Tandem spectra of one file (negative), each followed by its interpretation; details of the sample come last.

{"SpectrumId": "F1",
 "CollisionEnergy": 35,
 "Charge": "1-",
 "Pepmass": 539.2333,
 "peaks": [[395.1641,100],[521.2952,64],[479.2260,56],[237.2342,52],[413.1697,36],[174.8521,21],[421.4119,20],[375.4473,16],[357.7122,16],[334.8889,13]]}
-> Ion formula probably C23H39O14-. Another ion of the same compound would help confirm this. Much of the strong signal is not assigned to this ion. Retention 51.4 min.

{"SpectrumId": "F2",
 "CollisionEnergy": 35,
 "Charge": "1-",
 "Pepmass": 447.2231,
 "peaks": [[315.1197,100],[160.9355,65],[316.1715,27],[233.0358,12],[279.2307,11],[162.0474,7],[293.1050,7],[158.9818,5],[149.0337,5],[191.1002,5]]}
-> Ion formula probably C21H35O10-. Another ion of the same compound would help confirm this. Much of the strong signal is not assigned to this ion. Retention 51.5 min.

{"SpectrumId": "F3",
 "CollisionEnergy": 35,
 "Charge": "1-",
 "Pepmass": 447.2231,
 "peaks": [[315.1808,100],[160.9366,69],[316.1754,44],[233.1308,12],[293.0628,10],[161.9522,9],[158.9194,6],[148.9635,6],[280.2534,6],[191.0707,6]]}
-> Ion formula probably C21H35O10-. Another ion of the same compound would help confirm this. Retention 51.5 min.

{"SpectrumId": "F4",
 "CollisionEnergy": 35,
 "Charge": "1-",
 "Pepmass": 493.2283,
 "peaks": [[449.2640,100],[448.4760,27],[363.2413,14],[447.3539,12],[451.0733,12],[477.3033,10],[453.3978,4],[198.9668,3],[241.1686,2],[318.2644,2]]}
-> Ion formula probably C22H37O12-. A better scan would help confirm this. Much of the strong signal is not assigned to this ion. Retention 51.5 min.

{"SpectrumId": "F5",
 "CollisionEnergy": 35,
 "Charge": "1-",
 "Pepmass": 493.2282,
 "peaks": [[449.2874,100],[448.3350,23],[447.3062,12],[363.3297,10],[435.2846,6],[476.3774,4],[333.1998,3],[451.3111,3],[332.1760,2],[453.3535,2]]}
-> Ion formula probably C22H37O12-. A better scan would help confirm this. Much of the strong signal is not assigned to this ion. Retention 51.5 min.

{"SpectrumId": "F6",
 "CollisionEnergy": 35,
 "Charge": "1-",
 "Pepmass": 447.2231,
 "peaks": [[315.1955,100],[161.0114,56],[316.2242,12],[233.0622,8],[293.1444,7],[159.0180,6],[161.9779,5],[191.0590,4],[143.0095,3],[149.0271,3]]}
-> Ion formula probably C21H35O10-. Another ion of the same compound would help confirm this. (p = 0.82). Retention 51.5 min.
Peak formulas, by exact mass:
  315.1955 C20H27O3-

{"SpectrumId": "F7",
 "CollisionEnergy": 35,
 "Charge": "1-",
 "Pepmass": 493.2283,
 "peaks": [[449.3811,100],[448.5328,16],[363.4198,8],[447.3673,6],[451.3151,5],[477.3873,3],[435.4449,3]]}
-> Ion formula probably C22H37O12-. A better scan would help confirm this. Much of the strong signal is not assigned to this ion. Retention 51.6 min.

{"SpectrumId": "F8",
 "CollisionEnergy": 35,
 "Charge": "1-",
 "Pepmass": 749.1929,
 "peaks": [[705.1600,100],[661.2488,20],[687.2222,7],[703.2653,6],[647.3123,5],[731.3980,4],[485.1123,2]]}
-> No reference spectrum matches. Candidate ion formulas, none certain: C45H34FN2O4S2-, score 0.10. Retention 51.6 min.

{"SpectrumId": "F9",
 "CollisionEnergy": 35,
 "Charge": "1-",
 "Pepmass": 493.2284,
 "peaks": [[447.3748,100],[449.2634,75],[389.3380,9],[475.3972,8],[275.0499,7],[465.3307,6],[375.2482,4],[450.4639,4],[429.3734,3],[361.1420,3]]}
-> Ion formula probably C22H37O12-. Another ion of the same compound would help confirm this. Much of the strong signal is not assigned to this ion. Retention 51.9 min.

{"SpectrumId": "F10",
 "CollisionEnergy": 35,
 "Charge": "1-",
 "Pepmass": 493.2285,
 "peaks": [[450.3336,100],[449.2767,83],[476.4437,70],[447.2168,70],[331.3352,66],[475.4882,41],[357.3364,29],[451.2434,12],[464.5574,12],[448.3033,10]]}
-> Ion formula probably C22H37O12-. Much of the strong signal is not assigned to this ion. Retention 52.0 min.

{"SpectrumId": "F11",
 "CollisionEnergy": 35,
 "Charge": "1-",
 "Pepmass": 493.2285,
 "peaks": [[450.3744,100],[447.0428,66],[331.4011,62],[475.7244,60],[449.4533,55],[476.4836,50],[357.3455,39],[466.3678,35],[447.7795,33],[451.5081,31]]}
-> Ion formula probably C22H37O12-. A better scan would help confirm this. Much of the strong signal is not assigned to this ion. Retention 52.0 min.

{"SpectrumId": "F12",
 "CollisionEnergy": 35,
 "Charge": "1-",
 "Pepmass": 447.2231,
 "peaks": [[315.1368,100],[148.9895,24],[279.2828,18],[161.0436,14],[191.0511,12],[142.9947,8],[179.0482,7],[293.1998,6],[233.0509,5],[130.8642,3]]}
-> Ion formula C21H35O10-; adduct and structure open. A better scan would help confirm this. Much of the strong signal is not assigned to this ion. Retention 52.0 min.

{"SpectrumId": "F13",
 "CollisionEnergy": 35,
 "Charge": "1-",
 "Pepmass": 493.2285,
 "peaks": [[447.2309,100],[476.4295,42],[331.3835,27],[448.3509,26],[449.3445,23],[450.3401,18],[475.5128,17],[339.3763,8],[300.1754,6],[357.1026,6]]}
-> Ion formula probably C22H37O12-. Much of the strong signal is not assigned to this ion. Retention 52.0 min.

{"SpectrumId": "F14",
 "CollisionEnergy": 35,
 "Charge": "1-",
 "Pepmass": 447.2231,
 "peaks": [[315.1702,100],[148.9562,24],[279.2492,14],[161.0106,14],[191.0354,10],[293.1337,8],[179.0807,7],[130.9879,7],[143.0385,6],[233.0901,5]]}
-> Ion formula C21H35O10-; adduct and structure open. A better scan would help confirm this. Much of the strong signal is not assigned to this ion. Retention 52.0 min.

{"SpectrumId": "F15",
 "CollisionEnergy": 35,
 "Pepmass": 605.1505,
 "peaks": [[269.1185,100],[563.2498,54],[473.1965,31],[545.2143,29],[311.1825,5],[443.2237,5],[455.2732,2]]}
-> Ion formula probably C28H29O15-. Much of the strong signal is not assigned to this ion. Retention 52.1 min.

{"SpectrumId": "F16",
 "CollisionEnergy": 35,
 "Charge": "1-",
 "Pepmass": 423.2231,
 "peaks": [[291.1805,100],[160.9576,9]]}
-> Ion formula probably C19H35O10-. (p = 0.62). Retention 52.2 min.
Possible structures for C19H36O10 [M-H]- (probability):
  CCCCCCCCOC1OC(COC2OCC(O)C(O)C2O)C(O)C(O)C1O (16%)
  CCCCCCCCOC1OC(CO)C(O)C(O)C1OC1OCC(O)C(O)C1O (7%)
  none of these (77%)
Peak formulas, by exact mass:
  291.1805 C14H27O6-

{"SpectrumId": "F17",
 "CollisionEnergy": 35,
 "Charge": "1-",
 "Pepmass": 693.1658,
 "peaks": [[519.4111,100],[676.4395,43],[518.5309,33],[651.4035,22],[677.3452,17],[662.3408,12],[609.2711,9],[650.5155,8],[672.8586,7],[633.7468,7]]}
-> Ion formula probably C31H33O18-. Another ion of the same compound would help confirm this. Much of the strong signal is not assigned to this ion. Retention 52.2 min.

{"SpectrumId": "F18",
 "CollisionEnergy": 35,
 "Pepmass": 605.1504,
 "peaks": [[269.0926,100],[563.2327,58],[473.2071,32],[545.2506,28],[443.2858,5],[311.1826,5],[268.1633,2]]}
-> Ion formula C28H29O15-; adduct and structure open. A better scan would help confirm this. Much of the strong signal is not assigned to this ion. Retention 52.2 min.

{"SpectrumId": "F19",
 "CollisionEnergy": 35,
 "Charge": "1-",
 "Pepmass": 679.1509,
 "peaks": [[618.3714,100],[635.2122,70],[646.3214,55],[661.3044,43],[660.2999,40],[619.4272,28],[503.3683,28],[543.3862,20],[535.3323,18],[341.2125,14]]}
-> Ion formula probably C30H31O18-. Much of the strong signal is not assigned to this ion. Retention 52.2 min.

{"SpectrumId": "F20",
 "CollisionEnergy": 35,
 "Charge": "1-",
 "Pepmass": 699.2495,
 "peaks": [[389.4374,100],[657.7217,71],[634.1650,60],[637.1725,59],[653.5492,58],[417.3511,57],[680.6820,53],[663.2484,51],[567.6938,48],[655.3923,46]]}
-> Ion formula probably C32H43O17-. Much of the strong signal is not assigned to this ion. Retention 52.3 min.

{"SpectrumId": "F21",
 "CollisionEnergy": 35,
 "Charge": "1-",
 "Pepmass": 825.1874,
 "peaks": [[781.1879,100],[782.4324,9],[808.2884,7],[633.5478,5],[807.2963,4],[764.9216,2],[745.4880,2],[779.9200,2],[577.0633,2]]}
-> Ion formula probably C39H37O20-. Retention 52.3 min.

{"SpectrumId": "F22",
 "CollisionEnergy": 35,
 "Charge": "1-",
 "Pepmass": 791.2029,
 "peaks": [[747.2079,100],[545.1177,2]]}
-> Ion formula probably C36H39O20-. A better scan would help confirm this. Retention 52.4 min.

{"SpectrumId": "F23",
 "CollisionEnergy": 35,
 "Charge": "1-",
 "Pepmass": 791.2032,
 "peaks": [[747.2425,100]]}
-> Ion formula probably C36H39O20-. A better scan would help confirm this. Much of the strong signal is not assigned to this ion. Retention 52.4 min.

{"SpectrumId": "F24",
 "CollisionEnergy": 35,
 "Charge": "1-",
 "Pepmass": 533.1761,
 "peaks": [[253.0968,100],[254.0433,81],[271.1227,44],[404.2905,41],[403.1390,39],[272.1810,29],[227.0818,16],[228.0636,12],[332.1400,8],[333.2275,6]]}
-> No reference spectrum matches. Candidate ion formulas, none certain: C17H33N4O13S-, score 0.10. Retention 52.6 min.

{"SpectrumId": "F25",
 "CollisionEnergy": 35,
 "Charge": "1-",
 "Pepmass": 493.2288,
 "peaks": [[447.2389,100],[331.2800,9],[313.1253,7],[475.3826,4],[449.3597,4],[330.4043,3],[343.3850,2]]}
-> Ion formula probably C22H37O12-. A better scan would help confirm this. Much of the strong signal is not assigned to this ion. Retention 52.7 min.

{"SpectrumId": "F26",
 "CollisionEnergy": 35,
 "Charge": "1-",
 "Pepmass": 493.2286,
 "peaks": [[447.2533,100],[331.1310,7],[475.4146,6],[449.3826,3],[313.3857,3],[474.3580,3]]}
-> Ion formula probably C22H37O12-. A better scan would help confirm this. Much of the strong signal is not assigned to this ion. Retention 52.8 min.

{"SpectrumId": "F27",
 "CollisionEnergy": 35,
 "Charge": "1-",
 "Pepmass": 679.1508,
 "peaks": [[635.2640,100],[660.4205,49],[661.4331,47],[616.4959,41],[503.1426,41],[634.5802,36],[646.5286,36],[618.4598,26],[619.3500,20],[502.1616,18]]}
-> Ion formula probably C30H31O18-. Much of the strong signal is not assigned to this ion. Retention 52.8 min.

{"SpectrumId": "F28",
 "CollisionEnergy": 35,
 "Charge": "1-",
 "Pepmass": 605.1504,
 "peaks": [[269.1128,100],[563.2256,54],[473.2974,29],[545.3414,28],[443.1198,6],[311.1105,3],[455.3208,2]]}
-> Ion formula C28H29O15-; adduct and structure open. A better scan would help confirm this. Much of the strong signal is not assigned to this ion. Retention 52.8 min.

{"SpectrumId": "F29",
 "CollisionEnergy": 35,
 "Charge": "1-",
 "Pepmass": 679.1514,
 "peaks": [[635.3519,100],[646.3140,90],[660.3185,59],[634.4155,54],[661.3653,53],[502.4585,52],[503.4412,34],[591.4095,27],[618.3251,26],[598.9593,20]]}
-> Ion formula probably C30H31O18-. Much of the strong signal is not assigned to this ion. Retention 52.8 min.

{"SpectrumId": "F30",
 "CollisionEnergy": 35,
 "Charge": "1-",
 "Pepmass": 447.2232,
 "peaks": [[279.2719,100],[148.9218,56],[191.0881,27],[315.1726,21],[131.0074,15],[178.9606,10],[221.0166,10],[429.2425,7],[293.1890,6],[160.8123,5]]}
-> Ion formula C21H35O10-; adduct and structure open. A better scan would help confirm this. Retention 52.8 min.

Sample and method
Listed for the study as a whole: Petroselinum crispum, blank sample
Instrument: LTQ-FT (Thermo Fisher Scientific)
Run details: organism: Petroselinum crispum; tissue: shoot; cultivar: Paramount
Study: LC-MS analysis of parsley
Accession: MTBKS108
